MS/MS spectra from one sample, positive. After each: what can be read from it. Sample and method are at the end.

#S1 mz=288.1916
72.0813 / 33 = C4H10N+, 84.0802 / 3, 86.0966 / 17 = C5H12N+, 103.0530 / 3, 110.0706 / 5 = C5H8N3+, 111.0575 / 4, 112.1103 / 4, 123.0787 / 3, 129.1023 / 100 = C6H13N2O+, 130.0663 / 3, 130.1060 / 7, 132.1017 / 7 = C6H14NO2+, 156.0798 / 6 = C11H10N+, 158.1158 / 4 = C8H16NO2+, 168.0783 / 5, 169.0816 / 3, 170.0969 / 28 = C12H12N+, 171.0989 / 6, 180.0804 / 5, 182.0959 / 5, 216.0967 / 3, 272.0912 / 4
Result: C13H26N3O4+; most likely C13H25N3O4 as [M+H]+. No structure assigned. Retention 2.8 min.

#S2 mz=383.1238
84.0814 / 5 = C5H10N+, 86.0971 / 9, 95.0601 / 5 = C5H7N2+, 110.0713 / 21, 122.0631 / 6, 129.1019 / 5, 136.0769 / 13 = C8H10NO+, 146.0598 / 100 = C9H8NO+ (*CC1C(O)=Nc2ccccc21), 147.0627 / 11, 152.0717 / 7, 159.0903 / 5 = C10H11N2+, 162.0559 / 6 = C9H8NO2+, 173.1282 / 39, 174.0531 / 7 = C10H8NO2+, 174.1011 / 7, 178.1329 / 8, 182.0799 / 6 = C9H12NO3+, 192.0647 / 38 = C10H10NO3+, 223.1528 / 8, 268.1814 / 10, 286.1900 / 17, 304.2029 / 31
Result: Likely (2-oxo-2,3-dihydro-1H-indol-3-yl)acetic acid, O=C(O)CC1C(O)=Nc2ccccc21 (C10H9NO3, [2M+H]+). This ion alone may not settle the call. Retention 2.8 min.

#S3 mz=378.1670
70.0658 / 36 = C4H8N+, 84.0809 / 17 = C5H10N+, 110.0715 / 27 = C5H8N3+, 120.0810 / 19 = C8H10N+, 123.0457 / 10, 129.1014 / 14 = C6H13N2O+, 136.0646 / 12, 139.0849 / 12 = C7H11N2O+, 152.0691 / 17 = C8H10NO2+, 156.0781 / 12, 157.0749 / 14 = C10H9N2+, 159.0911 / 15 = C10H11N2+, 167.0859 / 11 = C13H11+, 168.0636 / 11 = C8H10NO3+, 169.0968 / 13 = C8H13N2O2+, 171.0760 / 14 = C7H11N2O3+, 172.0808 / 10, 185.0916 / 100 = C8H13N2O3+, 186.0934 / 11, 206.1164 / 11 = C12H16NO2+, 263.1392 / 37 = C14H19N2O3+, 336.1914 / 17
Result: C18H24N3O6+; most likely C18H23N3O6 as [M+H]+. No structure assigned. This scan alone may not settle the call. Retention 3.0 min.
Possible structures for C18H23N3O6 [M+H]+ (probability): Asp-Phe-Pro, NC(CC(=O)O)C(=O)NC(Cc1ccccc1)C(=O)N1CCCC1C(=O)O, p=0.09; Asp-Pro-Phe, NC(CC(=O)O)C(=O)N1CCCC1C(=O)NC(Cc1ccccc1)C(=O)O, p=0.07; other, p=0.84

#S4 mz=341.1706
84.0803 / 5 = C5H10N+, 86.0967 / 16 = C5H12N+, 108.0440 / 94 = C6H6NO+, 109.0500 / 10, 110.0700 / 9, 122.0600 / 32 = C7H8NO+, 124.0383 / 10 = C6H6NO2+, 126.0552 / 55 = C6H8NO2+, 136.0762 / 5 = C8H10NO+, 138.0553 / 40 = C7H8NO2+, 146.0588 / 9 = C9H8NO+, 148.0413 / 7, 166.0496 / 94 = C8H8NO3+, 167.0515 / 8, 168.0975 / 5, 170.1188 / 14, 181.0486 / 5 = C9H9O4+, 251.1383 / 30 = C13H19N2O3+, 295.1651 / 7 = C15H23N2O4+, 297.1446 / 100 = C14H21N2O5+, 298.1479 / 14, 341.1708 / 52 = C16H25N2O6+ precursor
Result: Best ion formula, uncertain: C16H25N2O6+. May be an in-source fragment. Retention 2.8 min.

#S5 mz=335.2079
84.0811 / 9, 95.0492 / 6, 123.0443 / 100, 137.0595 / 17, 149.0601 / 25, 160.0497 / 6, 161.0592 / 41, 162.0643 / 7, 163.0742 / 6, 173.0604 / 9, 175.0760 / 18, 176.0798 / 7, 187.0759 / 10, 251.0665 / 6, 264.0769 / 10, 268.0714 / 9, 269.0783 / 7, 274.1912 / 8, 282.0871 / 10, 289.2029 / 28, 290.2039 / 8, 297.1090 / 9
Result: Reads as calcium adduct ion (CaC15H35O5+). Retention 2.9 min.

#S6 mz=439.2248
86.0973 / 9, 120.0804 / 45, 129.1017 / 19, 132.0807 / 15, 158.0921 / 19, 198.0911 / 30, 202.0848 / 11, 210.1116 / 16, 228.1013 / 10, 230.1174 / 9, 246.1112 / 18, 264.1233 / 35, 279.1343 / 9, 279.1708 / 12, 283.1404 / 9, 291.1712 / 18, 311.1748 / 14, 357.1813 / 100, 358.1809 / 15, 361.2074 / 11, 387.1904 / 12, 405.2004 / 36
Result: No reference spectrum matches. Formula: undetermined. Small ions: 86.0973 C5H12N+. Retention 3.0 min.

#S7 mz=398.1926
110.0701 / 9 = C5H8N3+, 116.0697 / 4 = C5H10NO2+, 130.0850 / 3, 136.0768 / 4, 146.0605 / 6 = C9H8NO+, 156.0788 / 5 = C11H10N+, 209.0925 / 4, 289.1510 / 4, 306.1768 / 3, 316.1637 / 11 = C17H22N3O3+, 317.1489 / 5 = C17H21N2O4+, 318.1836 / 3, 319.1632 / 6 = C17H23N2O4+, 325.1738 / 5 = C16H25N2O5+, 334.1761 / 35 = C17H24N3O4+, 335.1819 / 5, 337.1771 / 7 = C17H25N2O5+, 352.1870 / 100 = C17H26N3O5+, 353.1898 / 21, 354.1959 / 6, 396.2106 / 5, 398.1915 / 56 = C18H28N3O7+ precursor
Result: Best ion formula, uncertain: C18H28N3O7+. Retention 2.9 min.

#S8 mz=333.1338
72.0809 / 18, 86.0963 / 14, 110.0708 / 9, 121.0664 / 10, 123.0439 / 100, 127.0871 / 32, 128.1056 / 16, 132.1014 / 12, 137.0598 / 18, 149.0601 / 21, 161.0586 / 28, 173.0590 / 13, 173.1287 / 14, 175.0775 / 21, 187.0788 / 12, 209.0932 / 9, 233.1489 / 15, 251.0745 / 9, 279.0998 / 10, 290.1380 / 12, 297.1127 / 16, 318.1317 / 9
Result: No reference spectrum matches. Formula: undetermined. Losses from the precursor: 2 H2O to 297.1127, 3 H2O to 279.0998, C6H10O4 to 187.0788. Small ions: 86.0963 C5H12N+, 72.0809 C4H10N+. Retention 3.0 min.

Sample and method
Source: Mus musculus
Mass spectrometer: maXis
Preparation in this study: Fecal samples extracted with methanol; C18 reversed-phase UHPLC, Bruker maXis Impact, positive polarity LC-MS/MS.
Extract: methanol
Material: feces
Method: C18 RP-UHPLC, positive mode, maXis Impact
Dataset: SEED Mouse Fecal
